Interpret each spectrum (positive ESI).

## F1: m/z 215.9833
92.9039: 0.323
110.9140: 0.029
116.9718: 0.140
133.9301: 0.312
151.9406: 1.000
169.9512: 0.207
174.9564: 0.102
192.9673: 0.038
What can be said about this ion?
Reads as inorganic or metal-containing ion. Confidence 0.80. RT = 480 s

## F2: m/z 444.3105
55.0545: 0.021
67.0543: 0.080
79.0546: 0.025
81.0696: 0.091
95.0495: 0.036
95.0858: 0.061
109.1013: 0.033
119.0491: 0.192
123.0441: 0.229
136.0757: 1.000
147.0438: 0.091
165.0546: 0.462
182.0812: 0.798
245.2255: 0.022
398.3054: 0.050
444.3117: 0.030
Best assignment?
A weak lead: FA 18:2 amide of tyrosine, C27H41NO4, [M+H]+. Confidence 0.60. RT = 483 s.
Annotated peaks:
- 444.3117 C27H42NO4+ precursor
- 398.3054 C26H40NO2+
- 182.0812 C9H12NO3+
- 165.0546 C9H9O3+
- 147.0438 C9H7O2+
- 123.0441 C7H7O2+
- 119.0491 C8H7O+
- 95.0858 C7H11+
- 81.0696 C6H9+
- 67.0543 C5H7+

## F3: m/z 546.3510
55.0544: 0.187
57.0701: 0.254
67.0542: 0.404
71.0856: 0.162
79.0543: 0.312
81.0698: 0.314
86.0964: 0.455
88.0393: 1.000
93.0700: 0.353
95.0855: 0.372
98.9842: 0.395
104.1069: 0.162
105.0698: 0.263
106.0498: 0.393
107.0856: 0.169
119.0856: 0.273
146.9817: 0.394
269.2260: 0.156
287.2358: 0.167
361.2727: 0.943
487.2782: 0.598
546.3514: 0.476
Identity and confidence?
A weak lead: LPC 18:0, C26H54NO7P, [M+Na]+. A better scan would help confirm this. Confidence 0.53. RT = 487 s.
Annotated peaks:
- 546.3514 C26H54NNaO7P+ precursor
- 487.2782 C23H45NaO7P+
- 287.2358 C20H31O+
- 269.2260 C20H29+
- 146.9817 C2H5NaO4P+
- 119.0856 C9H11+
- 107.0856 C8H11+
- 106.0498 C3H8NO3+
- 105.0698 C8H9+
- 104.1069 C5H14NO+
- 95.0855 C7H11+
- 93.0700 C7H9+
- 88.0393 C3H6NO2+
- 86.0964 C5H12N+
- 81.0698 C6H9+
- 79.0543 C6H7+
- 71.0856 C5H11+
- 67.0542 C5H7+
- 57.0701 C4H9+
- 55.0544 C4H7+

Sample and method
Organism or sample type: Mus musculus
Mass spectrometer: Q Exactive
Extract: 70% methanol
Material: liver
Genotype: Baat knockout
Data set: BAAT knockout mouse metabolome
Accession: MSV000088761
